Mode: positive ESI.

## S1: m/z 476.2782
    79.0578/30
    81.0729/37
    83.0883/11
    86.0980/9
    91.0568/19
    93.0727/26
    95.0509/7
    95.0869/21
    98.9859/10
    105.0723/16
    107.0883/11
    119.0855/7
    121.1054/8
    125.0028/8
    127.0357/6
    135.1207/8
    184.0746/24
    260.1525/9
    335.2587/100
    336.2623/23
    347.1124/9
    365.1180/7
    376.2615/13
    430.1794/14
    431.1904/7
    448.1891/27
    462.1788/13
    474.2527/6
Ion formula probably C23H43NO7P+. Much of the strong signal is not assigned to this ion. RT 3.3 min.

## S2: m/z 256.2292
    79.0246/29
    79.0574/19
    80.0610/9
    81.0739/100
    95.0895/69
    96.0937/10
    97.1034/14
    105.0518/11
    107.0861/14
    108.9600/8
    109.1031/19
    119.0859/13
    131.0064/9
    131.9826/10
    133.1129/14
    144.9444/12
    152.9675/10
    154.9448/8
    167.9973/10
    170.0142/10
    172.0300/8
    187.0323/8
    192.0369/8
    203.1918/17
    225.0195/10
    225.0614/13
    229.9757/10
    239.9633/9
Ion formula probably C15H30NO2+. A better scan would help confirm this. Much of the strong signal is not assigned to this ion. RT 3.3 min.

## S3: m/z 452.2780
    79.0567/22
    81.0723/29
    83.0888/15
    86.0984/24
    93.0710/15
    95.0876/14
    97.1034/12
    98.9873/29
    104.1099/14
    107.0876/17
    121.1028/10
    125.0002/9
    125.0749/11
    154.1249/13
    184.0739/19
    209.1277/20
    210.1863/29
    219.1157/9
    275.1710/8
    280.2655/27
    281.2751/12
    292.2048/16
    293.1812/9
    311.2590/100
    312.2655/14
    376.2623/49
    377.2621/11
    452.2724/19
Ion formula probably C21H43NO7P+. Class: Glycerophospholipids. (p = 0.89). RT 3.4 min.
Fragment ions: m/z 376.2623 C19H39NO4P+ loss of C2H4O3; m/z 311.2590 C19H35O3+ loss of C2H8NO4P; m/z 292.2048 C14H31NO3P+ loss of C7H12O4; m/z 280.2655 C18H34NO+ loss of C3H9O6P; m/z 210.1863 C13H24NO+; m/z 125.0002 C2H6O4P+; m/z 121.1028 C9H13+; m/z 107.0876 C8H11+; m/z 95.0876 C7H11+; m/z 93.0710 C7H9+; m/z 86.0984 C5H12N+

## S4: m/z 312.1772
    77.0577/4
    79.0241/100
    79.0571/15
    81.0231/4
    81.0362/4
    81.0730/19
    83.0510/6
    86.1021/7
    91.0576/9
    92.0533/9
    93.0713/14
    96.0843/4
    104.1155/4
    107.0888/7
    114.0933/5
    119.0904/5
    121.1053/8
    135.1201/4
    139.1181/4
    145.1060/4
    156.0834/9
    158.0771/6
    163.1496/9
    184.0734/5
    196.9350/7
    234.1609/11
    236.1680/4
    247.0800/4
No annotation. RT 3.4 min.

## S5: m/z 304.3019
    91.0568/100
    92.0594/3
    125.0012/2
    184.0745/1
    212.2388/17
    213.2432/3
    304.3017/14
Ion formula probably C21H38N+. Much of the strong signal is not assigned to this ion. RT 3.4 min.

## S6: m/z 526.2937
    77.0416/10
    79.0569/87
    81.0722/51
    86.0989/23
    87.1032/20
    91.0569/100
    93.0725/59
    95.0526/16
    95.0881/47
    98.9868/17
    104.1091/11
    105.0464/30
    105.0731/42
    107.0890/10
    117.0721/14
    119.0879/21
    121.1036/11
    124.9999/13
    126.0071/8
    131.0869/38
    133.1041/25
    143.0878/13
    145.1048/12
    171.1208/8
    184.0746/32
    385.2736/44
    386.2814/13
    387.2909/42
Mass differences fit C2H8NO4P to 385.2736. RT 3.5 min.

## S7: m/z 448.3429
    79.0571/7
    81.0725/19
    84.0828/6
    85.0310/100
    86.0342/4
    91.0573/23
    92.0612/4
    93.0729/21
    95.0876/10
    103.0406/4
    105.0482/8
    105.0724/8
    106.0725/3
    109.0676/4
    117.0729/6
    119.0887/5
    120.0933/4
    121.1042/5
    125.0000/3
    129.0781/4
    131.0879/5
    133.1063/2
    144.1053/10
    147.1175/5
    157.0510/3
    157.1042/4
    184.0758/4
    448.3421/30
Unassigned. RT 3.5 min.

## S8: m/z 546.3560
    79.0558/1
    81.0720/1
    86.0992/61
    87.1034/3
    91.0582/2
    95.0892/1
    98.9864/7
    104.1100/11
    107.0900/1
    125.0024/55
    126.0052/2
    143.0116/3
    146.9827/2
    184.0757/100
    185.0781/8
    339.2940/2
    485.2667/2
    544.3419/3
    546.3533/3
Tentatively the lipid LPC 20:3 (C28H52NO7P, [M+H]+). (p = 0.69). RT 3.6 min.

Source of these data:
Mass spectrometer: maXis
Preparation in this study: Tissue homogenized with a bead in 50% methanol (aqueous), then 3:1 dichloromethane:methanol (organic). Kinetex C8 column, water/acetonitrile with 0.1% formic acid, maXis Impact HD QTOF, positive mode, data-dependent MS/MS.
Sample metadata: method: aqueous extract; run type: pooled QC
Project: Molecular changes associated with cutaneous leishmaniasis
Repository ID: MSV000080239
